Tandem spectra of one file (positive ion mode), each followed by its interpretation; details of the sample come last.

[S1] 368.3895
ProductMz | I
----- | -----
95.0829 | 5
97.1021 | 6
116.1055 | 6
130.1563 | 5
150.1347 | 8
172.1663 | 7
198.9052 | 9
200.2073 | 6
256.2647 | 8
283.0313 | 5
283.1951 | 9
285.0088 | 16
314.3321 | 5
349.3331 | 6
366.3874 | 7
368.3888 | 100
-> Tentative composition C24H50NO+. This scan alone may not settle the call. Observed at 8.9 min.

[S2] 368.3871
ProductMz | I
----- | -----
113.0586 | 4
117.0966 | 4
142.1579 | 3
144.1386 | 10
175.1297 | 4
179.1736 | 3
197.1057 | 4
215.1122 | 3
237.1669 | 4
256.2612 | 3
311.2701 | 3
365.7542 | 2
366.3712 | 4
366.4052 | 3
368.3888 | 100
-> The ion is C24H50NO+. This scan alone may not settle the call. Observed at 8.9 min.

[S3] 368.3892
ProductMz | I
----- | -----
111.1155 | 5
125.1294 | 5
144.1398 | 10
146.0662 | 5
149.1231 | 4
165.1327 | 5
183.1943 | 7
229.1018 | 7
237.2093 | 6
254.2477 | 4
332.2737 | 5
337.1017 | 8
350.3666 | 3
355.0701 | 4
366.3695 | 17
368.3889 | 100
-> Tentative composition C24H50NO+. This scan alone may not settle the call. Observed at 8.9 min.

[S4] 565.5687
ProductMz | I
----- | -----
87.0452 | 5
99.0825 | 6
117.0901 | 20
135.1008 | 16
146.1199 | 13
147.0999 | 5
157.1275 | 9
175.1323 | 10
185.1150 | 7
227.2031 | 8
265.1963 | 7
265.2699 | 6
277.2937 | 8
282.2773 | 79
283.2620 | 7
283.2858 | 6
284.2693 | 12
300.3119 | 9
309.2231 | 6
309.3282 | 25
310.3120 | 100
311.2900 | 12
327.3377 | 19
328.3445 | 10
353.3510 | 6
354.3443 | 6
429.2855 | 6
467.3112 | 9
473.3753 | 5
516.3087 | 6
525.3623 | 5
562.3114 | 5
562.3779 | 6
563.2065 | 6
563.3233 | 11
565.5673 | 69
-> Tentative composition C36H73N2O2+. This scan alone may not settle the call. Observed at 8.9 min.

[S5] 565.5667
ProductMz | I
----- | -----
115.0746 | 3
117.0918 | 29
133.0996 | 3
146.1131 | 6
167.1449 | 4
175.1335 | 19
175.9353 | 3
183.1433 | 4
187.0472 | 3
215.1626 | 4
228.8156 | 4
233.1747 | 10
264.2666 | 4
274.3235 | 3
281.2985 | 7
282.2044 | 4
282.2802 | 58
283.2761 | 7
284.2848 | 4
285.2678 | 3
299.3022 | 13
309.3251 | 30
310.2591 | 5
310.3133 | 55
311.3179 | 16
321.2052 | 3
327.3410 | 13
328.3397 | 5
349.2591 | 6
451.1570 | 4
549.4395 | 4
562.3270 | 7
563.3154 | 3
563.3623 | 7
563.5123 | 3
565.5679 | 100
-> Tentative composition C36H73N2O2+. This scan alone may not settle the call. Observed at 8.9 min.

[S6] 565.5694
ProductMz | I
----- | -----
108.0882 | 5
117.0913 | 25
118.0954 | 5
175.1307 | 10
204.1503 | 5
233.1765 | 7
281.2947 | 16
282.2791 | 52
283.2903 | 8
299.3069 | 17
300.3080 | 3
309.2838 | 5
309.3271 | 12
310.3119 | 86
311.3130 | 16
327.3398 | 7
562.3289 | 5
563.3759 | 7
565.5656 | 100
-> Tentative composition C36H73N2O2+. This scan alone may not settle the call. Observed at 9.0 min.
Peaks: 117.0913 = C6H13O2+; 281.2947 = C18H37N2+; 282.2791 = C18H36NO+; 299.3069 = C18H39N2O+; 309.3271 = C20H41N2+; 565.5656 = precursor
Candidates for C36H72N2O2 [M+H]+, with the chance of each: N-[2-(hexadecanoylamino)ethyl]octadecanamide, CCCCCCCCCCCCCCCCCC(=O)NCCNC(=O)CCCCCCCCCCCCCCC, p=15%; N-[4-(hexadecanoylamino)butyl]hexadecanamide, CCCCCCCCCCCCCCCC(=O)NCCCCNC(=O)CCCCCCCCCCCCCCC, p=12%; something else, p=73%

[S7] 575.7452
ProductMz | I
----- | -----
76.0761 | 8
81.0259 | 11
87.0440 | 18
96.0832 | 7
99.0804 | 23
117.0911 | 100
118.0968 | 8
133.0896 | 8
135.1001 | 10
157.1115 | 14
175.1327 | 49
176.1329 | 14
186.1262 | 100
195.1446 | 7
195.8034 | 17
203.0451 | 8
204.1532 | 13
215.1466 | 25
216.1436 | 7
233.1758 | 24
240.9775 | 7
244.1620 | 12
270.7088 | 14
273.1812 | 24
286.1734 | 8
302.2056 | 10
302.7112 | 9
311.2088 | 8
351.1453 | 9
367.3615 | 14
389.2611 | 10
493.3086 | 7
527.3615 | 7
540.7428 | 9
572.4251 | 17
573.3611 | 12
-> Small ions: 117.0911 C6H13O2+, 87.0440 C4H7O2+, 76.0761 C3H10NO+. Observed at 9.0 min.

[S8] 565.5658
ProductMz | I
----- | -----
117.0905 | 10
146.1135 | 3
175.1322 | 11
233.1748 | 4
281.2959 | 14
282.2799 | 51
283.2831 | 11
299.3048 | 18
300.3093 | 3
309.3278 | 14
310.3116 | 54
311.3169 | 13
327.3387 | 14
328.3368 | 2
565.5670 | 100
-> [M+H]+ of C36H72N2O2; probably N-[2-(hexadecanoylamino)ethyl]octadecanamide, CCCCCCCCCCCCCCCCCC(=O)NCCNC(=O)CCCCCCCCCCCCCCC or a near isomer. Observed at 9.0 min.
Peaks: 117.0905 = C6H13O2+; 281.2959 = C18H37N2+; 282.2799 = C18H36NO+; 299.3048 = C18H39N2O+; 310.3116 = C20H40NO+; 565.5670 = precursor
Candidates for C36H72N2O2 [M+H]+, with the chance of each: N-[2-(hexadecanoylamino)ethyl]octadecanamide, CCCCCCCCCCCCCCCCCC(=O)NCCNC(=O)CCCCCCCCCCCCCCC, p=72%; something else, p=28%

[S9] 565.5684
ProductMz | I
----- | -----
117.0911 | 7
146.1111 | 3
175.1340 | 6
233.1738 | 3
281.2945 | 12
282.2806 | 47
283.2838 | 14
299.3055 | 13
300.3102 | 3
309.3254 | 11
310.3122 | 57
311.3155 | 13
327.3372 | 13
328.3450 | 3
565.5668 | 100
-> Tentative composition C36H73N2O2+. This scan alone may not settle the call. Observed at 9.0 min.

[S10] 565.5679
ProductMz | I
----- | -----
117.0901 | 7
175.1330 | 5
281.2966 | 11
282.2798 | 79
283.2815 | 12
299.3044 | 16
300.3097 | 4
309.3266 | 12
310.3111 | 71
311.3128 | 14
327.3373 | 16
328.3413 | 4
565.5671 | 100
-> [M+H]+ of C36H72N2O2; probably N-[2-(hexadecanoylamino)ethyl]octadecanamide, CCCCCCCCCCCCCCCCCC(=O)NCCNC(=O)CCCCCCCCCCCCCCC or a near isomer. Observed at 9.0 min.
Peaks: 117.0901 = C6H13O2+; 282.2798 = C18H36NO+; 299.3044 = C18H39N2O+; 309.3266 = C20H41N2+; 310.3111 = C20H40NO+; 327.3373 = C20H43N2O+; 565.5671 = precursor
Candidates for C36H72N2O2 [M+H]+, with the chance of each: N-[2-(hexadecanoylamino)ethyl]octadecanamide, CCCCCCCCCCCCCCCCCC(=O)NCCNC(=O)CCCCCCCCCCCCCCC, p=73%; something else, p=27%

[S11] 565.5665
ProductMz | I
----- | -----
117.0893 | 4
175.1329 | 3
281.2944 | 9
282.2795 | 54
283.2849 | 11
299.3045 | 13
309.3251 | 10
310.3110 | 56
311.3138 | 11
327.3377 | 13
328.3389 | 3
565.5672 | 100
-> [M+H]+ of C36H72N2O2; probably N-[2-(hexadecanoylamino)ethyl]octadecanamide, CCCCCCCCCCCCCCCCCC(=O)NCCNC(=O)CCCCCCCCCCCCCCC or a near isomer. Observed at 9.1 min.
Peaks: 281.2944 = C18H37N2+; 282.2795 = C18H36NO+; 299.3045 = C18H39N2O+; 309.3251 = C20H41N2+; 310.3110 = C20H40NO+; 327.3377 = C20H43N2O+; 565.5672 = precursor
Candidates for C36H72N2O2 [M+H]+, with the chance of each: N-[2-(hexadecanoylamino)ethyl]octadecanamide, CCCCCCCCCCCCCCCCCC(=O)NCCNC(=O)CCCCCCCCCCCCCCC, p=73%; something else, p=27%

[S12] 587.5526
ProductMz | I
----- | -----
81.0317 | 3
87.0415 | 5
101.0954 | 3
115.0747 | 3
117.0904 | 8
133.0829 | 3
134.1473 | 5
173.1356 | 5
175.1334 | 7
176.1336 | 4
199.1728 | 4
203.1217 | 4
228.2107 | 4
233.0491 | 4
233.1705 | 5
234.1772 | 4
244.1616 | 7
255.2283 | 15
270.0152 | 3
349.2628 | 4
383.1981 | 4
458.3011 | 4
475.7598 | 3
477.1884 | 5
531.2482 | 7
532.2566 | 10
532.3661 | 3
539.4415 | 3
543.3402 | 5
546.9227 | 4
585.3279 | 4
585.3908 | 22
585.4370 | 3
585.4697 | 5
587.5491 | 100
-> Tentative composition C36H72N2NaO2+. Another ion of the same compound would help confirm this. Observed at 9.1 min.

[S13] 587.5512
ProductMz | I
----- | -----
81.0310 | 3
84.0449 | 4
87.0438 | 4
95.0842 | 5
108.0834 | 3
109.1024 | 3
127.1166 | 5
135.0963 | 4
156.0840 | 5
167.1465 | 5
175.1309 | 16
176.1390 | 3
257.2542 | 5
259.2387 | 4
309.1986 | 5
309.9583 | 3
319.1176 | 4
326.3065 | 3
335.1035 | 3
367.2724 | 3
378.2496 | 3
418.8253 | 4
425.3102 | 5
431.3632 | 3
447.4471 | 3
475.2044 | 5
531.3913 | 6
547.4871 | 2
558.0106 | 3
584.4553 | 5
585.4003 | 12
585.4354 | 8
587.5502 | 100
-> Tentative composition C36H72N2NaO2+. Another ion of the same compound would help confirm this. Observed at 9.1 min.

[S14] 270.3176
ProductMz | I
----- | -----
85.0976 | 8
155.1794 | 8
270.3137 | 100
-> Tentative composition C18H40N+. Observed at 9.1 min.
Peaks: 155.1794 = C11H23+; 270.3137 = precursor

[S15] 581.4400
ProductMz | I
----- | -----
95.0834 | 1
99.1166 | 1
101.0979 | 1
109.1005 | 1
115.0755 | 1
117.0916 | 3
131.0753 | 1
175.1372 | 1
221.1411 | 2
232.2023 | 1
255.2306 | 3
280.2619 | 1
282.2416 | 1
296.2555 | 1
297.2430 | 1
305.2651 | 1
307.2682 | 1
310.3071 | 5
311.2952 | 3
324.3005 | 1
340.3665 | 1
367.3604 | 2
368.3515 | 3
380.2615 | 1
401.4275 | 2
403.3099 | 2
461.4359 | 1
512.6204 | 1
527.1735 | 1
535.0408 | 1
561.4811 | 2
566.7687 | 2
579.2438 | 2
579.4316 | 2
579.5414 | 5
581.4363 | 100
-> Tentative composition C32H62NaO7+. Another ion of the same compound would help confirm this. Observed at 9.2 min.

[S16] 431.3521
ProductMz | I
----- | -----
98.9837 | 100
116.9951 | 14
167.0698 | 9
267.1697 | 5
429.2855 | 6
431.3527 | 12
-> Tentative composition C28H47O3+. This scan alone may not settle the call. Much of the strong signal is not assigned to this ion. Observed at 9.2 min.

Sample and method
Organism: Homo sapiens
MS platform: maXis impact HD
Sample: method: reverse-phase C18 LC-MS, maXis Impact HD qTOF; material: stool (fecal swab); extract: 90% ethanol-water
Dataset: American Gut Phase 1 - Metabolomics
Tags: human, stool, fecal, metabolome
